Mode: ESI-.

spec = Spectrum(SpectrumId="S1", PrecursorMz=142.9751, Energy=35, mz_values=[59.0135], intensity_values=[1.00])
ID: Tentative composition C2H4ClO5-. This ion alone may not settle the call. The spectrum may be mixed. tR 348 s.

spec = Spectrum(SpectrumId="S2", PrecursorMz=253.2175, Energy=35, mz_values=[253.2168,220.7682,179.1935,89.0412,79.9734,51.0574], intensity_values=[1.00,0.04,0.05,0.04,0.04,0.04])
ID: Tentative composition C16H29O2-. tR 348 s.

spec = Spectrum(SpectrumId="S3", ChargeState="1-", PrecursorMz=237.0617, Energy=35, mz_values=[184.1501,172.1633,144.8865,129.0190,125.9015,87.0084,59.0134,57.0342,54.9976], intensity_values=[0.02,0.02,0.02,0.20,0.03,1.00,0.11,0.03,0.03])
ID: Tentatively O=C(O)C(=O)CC(O)C(O)C(O)C(O)CO (C8H14O8, [M-H]-). tR 348 s.
Peaks:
- m/z 59.0134 C2H3O2- loss of C6H10O6
- m/z 87.0084 C3H3O3- loss of C5H10O5
- m/z 129.0190 C5H5O4- loss of C3H8O4
Chance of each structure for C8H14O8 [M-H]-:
- O=C(O)C(=O)CC(O)C(O)C(O)C(O)CO 51%
- 3-Deoxy-manno-oct-2-ulosonic acid, O=C(O)C1(O)CC(O)C(O)C(C(O)CO)O1 26%
- not listed 23%

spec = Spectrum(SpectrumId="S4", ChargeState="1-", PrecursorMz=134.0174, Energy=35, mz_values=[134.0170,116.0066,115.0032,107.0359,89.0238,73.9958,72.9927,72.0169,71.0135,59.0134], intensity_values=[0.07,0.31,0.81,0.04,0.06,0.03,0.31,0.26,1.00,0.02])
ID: [M-H]- of C4H6O5, probably Malic acid, O=C(O)CC(O)C(=O)O. The selected precursor is its M+1 isotope peak. tR 348 s.

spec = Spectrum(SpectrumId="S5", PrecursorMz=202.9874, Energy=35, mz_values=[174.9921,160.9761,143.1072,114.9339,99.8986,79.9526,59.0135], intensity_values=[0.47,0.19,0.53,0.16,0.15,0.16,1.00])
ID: Precursor loses CO to 174.9921, C2H2O to 160.9761. tR 348 s.

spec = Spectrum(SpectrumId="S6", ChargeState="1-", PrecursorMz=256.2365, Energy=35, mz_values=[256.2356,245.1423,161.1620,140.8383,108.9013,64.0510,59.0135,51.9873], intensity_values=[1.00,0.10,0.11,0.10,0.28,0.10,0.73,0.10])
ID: Composition C16H31O2-; not identified further. The selected precursor is its M+1 isotope peak. tR 349 s.

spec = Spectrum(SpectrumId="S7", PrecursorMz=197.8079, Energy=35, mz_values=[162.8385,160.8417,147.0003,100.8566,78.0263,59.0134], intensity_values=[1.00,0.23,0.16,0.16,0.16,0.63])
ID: Reads as inorganic or metal-containing ion. tR 349 s.

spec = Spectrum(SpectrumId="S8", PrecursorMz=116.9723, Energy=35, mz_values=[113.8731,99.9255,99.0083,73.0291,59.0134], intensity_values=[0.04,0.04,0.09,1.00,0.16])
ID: Unknown. The spectrum may be mixed. tR 349 s.

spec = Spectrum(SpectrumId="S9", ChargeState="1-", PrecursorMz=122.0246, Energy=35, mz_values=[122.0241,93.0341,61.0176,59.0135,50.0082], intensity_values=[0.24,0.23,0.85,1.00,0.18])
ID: Tentative composition C6H4NO2-. tR 350 s.

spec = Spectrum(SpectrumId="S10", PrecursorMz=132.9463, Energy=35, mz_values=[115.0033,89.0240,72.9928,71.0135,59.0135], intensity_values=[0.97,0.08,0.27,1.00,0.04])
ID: Unassigned. The spectrum may be mixed. tR 350 s.

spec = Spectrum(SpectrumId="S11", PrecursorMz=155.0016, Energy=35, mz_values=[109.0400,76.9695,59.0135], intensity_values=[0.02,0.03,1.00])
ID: Tentative composition C3H7O5S-. The call may need more than this one scan. tR 350 s.
Peaks:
- m/z 59.0135 C2H3O2- loss of CH4O3S
Chance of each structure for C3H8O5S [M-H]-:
- LLQ, O=S(=O)(O)CC(O)CO 45%
- 2,2-dihydroxypropane-1-sulfonic acid, CC(O)(O)CS(=O)(=O)O 3%
- not listed 52%

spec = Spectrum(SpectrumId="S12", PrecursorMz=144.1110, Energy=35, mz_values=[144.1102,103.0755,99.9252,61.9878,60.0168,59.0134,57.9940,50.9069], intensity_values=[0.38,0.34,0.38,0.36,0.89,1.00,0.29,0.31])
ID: Composition C8H15O2-; not identified further. The selected precursor is its M+1 isotope peak. tR 350 s.

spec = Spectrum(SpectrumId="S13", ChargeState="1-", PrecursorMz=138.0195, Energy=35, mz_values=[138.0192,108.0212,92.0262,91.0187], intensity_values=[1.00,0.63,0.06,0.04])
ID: C6H4NO3-; most likely C6H5NO3 as [M-H]-. No structure assigned. tR 351 s.

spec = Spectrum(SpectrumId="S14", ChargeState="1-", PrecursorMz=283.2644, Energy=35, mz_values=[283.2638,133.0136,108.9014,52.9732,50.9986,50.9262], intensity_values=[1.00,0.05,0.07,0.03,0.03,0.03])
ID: Tentative composition C18H35O2-. tR 352 s.

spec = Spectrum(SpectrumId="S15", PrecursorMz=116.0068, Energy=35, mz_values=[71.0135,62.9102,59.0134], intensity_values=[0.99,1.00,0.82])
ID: C4H3O4-; most likely C4H4O4 as [M-H]-. No structure assigned. The selected precursor is its M+1 isotope peak. The spectrum may be mixed. tR 352 s.

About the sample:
Organism: Vibrio cholerae
Acquired on: Thermo Fusion Orbitrap
Strain: N16961 background
Method: hilic neg
Material: bacterial cells
Run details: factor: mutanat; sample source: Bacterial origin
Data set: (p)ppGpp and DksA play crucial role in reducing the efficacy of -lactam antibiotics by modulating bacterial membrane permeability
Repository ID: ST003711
